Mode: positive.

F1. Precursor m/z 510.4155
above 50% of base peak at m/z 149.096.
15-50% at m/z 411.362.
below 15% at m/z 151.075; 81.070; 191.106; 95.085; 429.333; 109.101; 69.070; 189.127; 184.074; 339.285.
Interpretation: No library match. Formula candidates: C30H56NO5+ (86% of fragment height). If C30H56NO5+: fragment formulas: 411.362 C29H47O+, 191.106 C12H15O2+, 151.075 C9H11O2+, 149.096 C10H13O+, 109.101 C8H13+, 95.085 C7H11+, 81.070 C6H9+. Eluted at 7.8 min.

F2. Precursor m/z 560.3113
above 50% of base peak at m/z 104.107 [C5H14NO+].
15-50% at m/z 86.096 [C5H12N+]; 501.234.
below 15% at m/z 560.312 [precursor]; 239.862; 278.083; 82.071.
Interpretation: Probably LPC 18:1, C26H52NO7P, as [M+K]+. Confidence 0.89. Eluted at 7.8 min.

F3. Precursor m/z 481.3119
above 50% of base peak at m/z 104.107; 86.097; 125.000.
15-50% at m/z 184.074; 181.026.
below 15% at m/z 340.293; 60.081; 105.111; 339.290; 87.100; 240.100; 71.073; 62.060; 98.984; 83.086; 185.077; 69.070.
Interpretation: Ion formula C23H47NO7P+; adduct and structure open. The selected precursor is its M+1 isotope peak. Confidence 0.98. Eluted at 7.8 min.

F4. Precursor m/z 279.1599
above 50% of base peak at m/z 149.024 [C8H5O3+].
15-50% at m/z 219.057; 201.047.
below 15% at m/z 57.070 [C4H9+]; 173.051; 81.070 [C6H9+]; 95.086 [C7H11+]; 121.029; 67.054.
Interpretation: [M+H]+ of C16H22O4; probably Dibutyl phthalate, CCCCOC(=O)c1ccccc1C(=O)OCCCC or a near isomer. Confidence 0.80. Eluted at 7.9 min.
Structure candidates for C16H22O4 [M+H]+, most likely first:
0.80 Dibutyl phthalate, CCCCOC(=O)c1ccccc1C(=O)OCCCC
0.06 Diisobutyl phthalate, CC(C)COC(=O)c1ccccc1C(=O)OCC(C)C
0.14 not listed

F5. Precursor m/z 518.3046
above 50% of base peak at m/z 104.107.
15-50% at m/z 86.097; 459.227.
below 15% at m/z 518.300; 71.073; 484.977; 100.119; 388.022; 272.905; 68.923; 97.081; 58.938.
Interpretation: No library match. Formula: undetermined. By mass alone: 104.107 C5H14NO+, 86.097 C5H12N+. Eluted at 7.9 min.

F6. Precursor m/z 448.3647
above 50% of base peak at m/z 81.070 [C6H9+]; 95.086 [C7H11+]; 67.054 [C5H7+]; 339.290 [C21H39O3+]; 247.242; 151.076 [C9H11O2+]; 135.117 [C10H15+]; 57.034 [C3H5O+].
15-50% at m/z 83.086 [C6H11+]; 109.101 [C8H13+]; 121.102 [C9H13+]; 69.070 [C5H9+]; 93.070 [C7H9+]; 75.044 [C3H7O2+]; 149.097 [C10H13O+]; 55.055 [C4H7+]; 123.117 [C9H15+]; 151.149 [C11H19+]; 149.133 [C11H17+]; 97.102 [C7H13+]; 79.054 [C6H7+]; 110.082; 107.086 [C8H11+]; 57.070 [C4H9+].
below 15% at m/z 111.117 [C8H15+]; 152.079; 137.133 [C10H17+]; 165.164 [C12H21+]; 313.275 [C19H37O3+]; 265.253; 71.086 [C5H11+]; 150.099; 103.039 [C4H7O3+]; 123.081 [C8H11O+]; 163.148 [C12H19+]; 91.054 [C7H7+].
Interpretation: Tentatively Diglyceryl monooleate, CCCCCCCCC=CCCCCCCCC(=O)OCC(O)COCC(O)CO or a related isomer (C24H46O6, [M+NH4]+). Confidence 0.52. Eluted at 7.9 min.
Structure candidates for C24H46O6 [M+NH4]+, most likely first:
0.28 Diglyceryl monooleate, CCCCCCCCC=CCCCCCCCC(=O)OCC(O)COCC(O)CO
0.09 [2-(2,3-dihydroxypropoxy)-3-hydroxypropyl] octadec-9-enoate, CCCCCCCCC=CCCCCCCCC(=O)OCC(CO)OCC(O)CO
0.06 CCCCCCCCC=CCCCCCCCC(=O)OC(CO)COCC(O)CO
0.57 not listed

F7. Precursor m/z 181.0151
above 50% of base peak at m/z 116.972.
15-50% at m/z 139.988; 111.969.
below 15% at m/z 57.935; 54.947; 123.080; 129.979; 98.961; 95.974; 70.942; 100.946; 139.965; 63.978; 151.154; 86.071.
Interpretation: Reads as inorganic or metal-containing ion. Confidence 0.80. Eluted at 7.9 min.

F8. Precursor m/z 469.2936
above 50% of base peak at m/z 469.292 [precursor].
15-50% at m/z 98.984 [H4O4P+]; 155.011 [C3H8O5P+]; 328.293.
below 15% at m/z 57.070 [C4H9+]; 327.289 [C20H39O3+]; 62.060; 95.086 [C7H11+]; 229.049; 57.034 [C3H5O+]; 97.102 [C7H13+]; 55.055 [C4H7+]; 109.102 [C8H13+]; 71.086 [C5H11+]; 173.021 [C3H10O6P+]; 301.248; 67.055 [C5H7+]; 115.102; 69.070 [C5H9+]; 412.700; 56.015; 54.993.
Interpretation: Probably LPG O-16:1, C22H45O8P, as [M+H]+. This scan alone may not settle the call. Confidence 0.82. Eluted at 8.0 min.

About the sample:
Species: Mus musculus
MS platform: Q Exactive
Data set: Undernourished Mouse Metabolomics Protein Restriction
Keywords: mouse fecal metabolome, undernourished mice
